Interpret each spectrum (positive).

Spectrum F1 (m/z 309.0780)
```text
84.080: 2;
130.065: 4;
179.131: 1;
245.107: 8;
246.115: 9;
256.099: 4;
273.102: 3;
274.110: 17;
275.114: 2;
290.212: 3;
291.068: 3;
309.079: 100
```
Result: C18H14ClN2O+; most likely C18H13ClN2O as [M+H]+. No structure assigned. Confidence 0.85. RT 427 s.
Ranked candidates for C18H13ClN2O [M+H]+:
5-chloro-3-[(1-methylindol-3-yl)methylidene]-1H-indol-2-one, Cn1cc(C=C2C(=O)Nc3ccc(Cl)cc32)c2ccccc21 (6%)
Cc1cc(Cl)c2cc(C=C3C(=O)Nc4ccccc43)[nH]c2c1 (6%)
6-chloro-3-[(1-methylindol-3-yl)methylidene]-1H-indol-2-one, Cn1cc(C=C2C(=O)Nc3cc(Cl)ccc32)c2ccccc21 (3%)
none of these (85%)
Peak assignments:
130.065 C9H8N+
245.107 C17H13N2+ (CHClO lost)
246.115 C17H14N2+•
256.099 C18H12N2+•
273.102 C18H13N2O+ (HCl lost)
274.110 C18H14N2O+•
291.068 C18H12ClN2+ (H2O lost)
309.079 C18H14ClN2O+ (precursor)

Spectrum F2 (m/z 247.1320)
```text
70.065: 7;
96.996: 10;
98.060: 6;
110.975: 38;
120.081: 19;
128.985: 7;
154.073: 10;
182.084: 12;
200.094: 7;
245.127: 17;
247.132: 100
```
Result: Small ions: 98.060 C5H8NO+, 70.065 C4H8N+. Possible markers: 70.065 (proline immonium). RT 455 s.

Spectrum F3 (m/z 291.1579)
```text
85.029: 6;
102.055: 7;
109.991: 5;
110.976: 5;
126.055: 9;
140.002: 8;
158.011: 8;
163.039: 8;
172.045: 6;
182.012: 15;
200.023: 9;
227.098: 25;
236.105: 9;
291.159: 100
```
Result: Small ions: 102.055 C4H8NO2+, 85.029 C4H5O2+. RT 461 s.

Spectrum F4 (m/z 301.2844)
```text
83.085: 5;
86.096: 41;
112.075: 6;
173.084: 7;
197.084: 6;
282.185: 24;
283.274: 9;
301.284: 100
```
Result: Ion formula probably C17H37N2O2+. Confidence 0.76. RT 481 s.
Peak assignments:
83.085 C6H11+
86.096 C5H12N+
112.075 C6H10NO+
283.274 C17H35N2O+ (H2O lost)
301.284 C17H37N2O2+ (precursor)

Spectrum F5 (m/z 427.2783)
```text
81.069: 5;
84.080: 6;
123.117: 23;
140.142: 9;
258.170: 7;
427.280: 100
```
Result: Small ions: 123.117 C9H15+, 84.080 C5H10N+, 81.069 C6H9+. Possible markers: 84.080 (lysine or pipecolate immonium). RT 496 s.

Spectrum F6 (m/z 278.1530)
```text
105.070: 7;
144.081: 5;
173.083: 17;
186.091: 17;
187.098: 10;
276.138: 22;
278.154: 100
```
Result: Composition C19H20NO+; not identified further. Likely class: Quinolines and derivatives. Confidence 0.99. RT 515 s.
Peak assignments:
105.070 C8H9+
144.081 C10H10N+
173.083 C11H11NO+•
186.091 C12H12NO+ (C7H8 lost)
187.098 C12H13NO+•
278.154 C19H20NO+ (precursor)

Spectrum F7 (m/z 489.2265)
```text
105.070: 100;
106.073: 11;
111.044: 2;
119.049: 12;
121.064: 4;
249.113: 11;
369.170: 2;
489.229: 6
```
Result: Small ions: 105.070 C8H9+. Formula candidates: C31H29N4O2+, score 0.10. RT 549 s.

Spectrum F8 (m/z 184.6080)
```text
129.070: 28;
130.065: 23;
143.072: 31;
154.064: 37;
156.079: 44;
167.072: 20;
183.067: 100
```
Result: No annotation. RT 556 s.

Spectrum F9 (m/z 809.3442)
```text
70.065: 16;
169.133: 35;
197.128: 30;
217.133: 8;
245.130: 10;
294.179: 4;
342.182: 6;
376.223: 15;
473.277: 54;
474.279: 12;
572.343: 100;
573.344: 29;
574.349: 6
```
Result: Small ions: 169.133 C9H17N2O+, 70.065 C4H8N+. Possible markers: 70.065 (proline immonium). RT 594 s.

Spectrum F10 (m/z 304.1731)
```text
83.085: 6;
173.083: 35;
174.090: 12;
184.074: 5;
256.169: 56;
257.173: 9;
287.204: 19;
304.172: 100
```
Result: Mass differences fit CH4S to 256.169. Small ions: 83.085 C6H11+. RT 598 s.

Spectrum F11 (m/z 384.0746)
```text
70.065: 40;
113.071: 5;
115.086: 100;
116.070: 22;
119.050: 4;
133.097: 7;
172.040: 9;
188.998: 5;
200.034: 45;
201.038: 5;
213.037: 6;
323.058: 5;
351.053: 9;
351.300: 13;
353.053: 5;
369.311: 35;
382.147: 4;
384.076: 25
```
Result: Small ions: 116.070 C5H10NO2+, 115.086 C5H11N2O+, 70.065 C4H8N+. Possible markers: 70.065 (proline immonium). Formula candidates: C17H14N5O4S+, score 0.13. RT 617 s.

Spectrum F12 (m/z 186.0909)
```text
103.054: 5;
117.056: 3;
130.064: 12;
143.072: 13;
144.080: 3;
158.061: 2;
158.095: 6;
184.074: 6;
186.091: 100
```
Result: Mass differences fit CO to 158.095, C2H2O to 144.080. Small ions: 158.095 C11H12N+, 144.080 C10H10N+, 130.064 C9H8N+, 103.054 C8H7+. Possible markers: 130.064 (indole methylene). RT 694 s.

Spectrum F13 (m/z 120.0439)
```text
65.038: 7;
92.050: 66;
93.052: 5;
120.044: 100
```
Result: Tentatively 2-Aminobenzoic acid, Nc1ccccc1C(=O)O (C7H7NO2, [M+H-H2O]+). Confidence 0.62. RT 699 s.
Ranked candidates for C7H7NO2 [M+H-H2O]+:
2-Aminobenzoic acid, Nc1ccccc1C(=O)O (62%)
none of these (38%)
Peak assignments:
65.038 C5H5+ (C2HNO lost)
92.050 C6H6N+ (CO lost)
120.044 C7H6NO+ (precursor)

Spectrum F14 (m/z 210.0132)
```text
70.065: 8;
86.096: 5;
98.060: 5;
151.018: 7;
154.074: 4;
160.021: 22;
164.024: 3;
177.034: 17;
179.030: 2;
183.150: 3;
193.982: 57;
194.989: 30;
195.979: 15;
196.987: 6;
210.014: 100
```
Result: C10H9ClNS+; most likely C10H8ClNS as [M+H]+. No structure assigned. Confidence 0.84. RT 754 s.
Ranked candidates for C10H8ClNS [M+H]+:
4-chloro-8-methylsulfanylquinoline, CSc1cccc2c(Cl)ccnc12 (6%)
7-chloro-4-methylsulfanylquinoline, CSc1ccnc2cc(Cl)ccc12 (5%)
none of these (89%)
Peak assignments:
151.018 C8H6ClN+•
160.021 C9H6NS+ (CH3Cl lost)
177.034 C10H8ClN+•
193.982 C9H5ClNS+ (CH4 lost)
194.989 C9H6ClNS+•
210.014 C10H9ClNS+ (precursor)

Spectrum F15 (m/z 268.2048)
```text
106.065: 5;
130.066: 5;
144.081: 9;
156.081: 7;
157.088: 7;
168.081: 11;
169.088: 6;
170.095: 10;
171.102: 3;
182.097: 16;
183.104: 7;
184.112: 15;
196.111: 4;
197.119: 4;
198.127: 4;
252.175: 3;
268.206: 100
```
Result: Composition C19H26N+; not identified further. Confidence 0.98. RT 788 s.
Peak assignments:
106.065 C7H8N+
156.081 C11H10N+
157.088 C11H11N+•
168.081 C12H10N+
169.088 C12H11N+•
170.095 C12H12N+ (C7H14 lost)
183.104 C13H13N+•
184.112 C13H14N+ (C6H12 lost)
196.111 C14H14N+ (C5H12 lost)
197.119 C14H15N+•
198.127 C14H16N+ (C5H10 lost)
252.175 C18H22N+ (CH4 lost)
268.206 C19H26N+ (precursor)

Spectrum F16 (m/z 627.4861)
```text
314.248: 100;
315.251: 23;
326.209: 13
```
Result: C42H63N2O2+; most likely C21H31NO as [2M+H]+. No structure assigned. Another ion of the same compound would help confirm this. Confidence 0.87. RT 796 s.
Peak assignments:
314.248 C21H32NO+
326.209 C21H28NO2+

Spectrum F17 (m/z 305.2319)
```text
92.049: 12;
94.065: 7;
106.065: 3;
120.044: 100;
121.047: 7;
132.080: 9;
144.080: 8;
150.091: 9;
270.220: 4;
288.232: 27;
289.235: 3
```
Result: Small ions: 150.091 C9H12NO+, 144.080 C10H10N+, 132.080 C9H10N+, 94.065 C6H8N+, 92.049 C6H6N+. RT 829 s.

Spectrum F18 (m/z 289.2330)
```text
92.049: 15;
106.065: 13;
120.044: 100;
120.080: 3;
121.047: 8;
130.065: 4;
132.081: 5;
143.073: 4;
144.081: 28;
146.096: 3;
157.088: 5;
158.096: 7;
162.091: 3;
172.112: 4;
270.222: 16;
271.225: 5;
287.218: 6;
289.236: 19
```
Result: Ion formula probably C19H30NO+. The selected precursor is its M+1 isotope peak. Confidence 0.62. RT 830 s.

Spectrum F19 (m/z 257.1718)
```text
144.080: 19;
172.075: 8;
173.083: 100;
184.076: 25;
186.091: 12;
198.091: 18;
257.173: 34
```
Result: Composition C17H22NO+; not identified further. The selected precursor is its M+1 isotope peak. Confidence 0.92. RT 870 s.

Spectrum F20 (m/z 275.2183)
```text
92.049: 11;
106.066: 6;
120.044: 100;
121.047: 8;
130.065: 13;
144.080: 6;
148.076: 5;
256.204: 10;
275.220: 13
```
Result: Composition C18H28NO+; not identified further. The selected precursor is its M+1 isotope peak. Confidence 0.93. RT 935 s.

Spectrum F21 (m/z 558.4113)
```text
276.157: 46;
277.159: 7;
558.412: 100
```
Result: Ion formula probably C32H57NNaO5+. Confidence 0.72. RT 1137 s.

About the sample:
Source: Burkholderia
Mass spectrometer: impact
Medium: LB
Time: 48 h
Extract: ethyl acetate
Study: Burkholderia trimethoprim LB
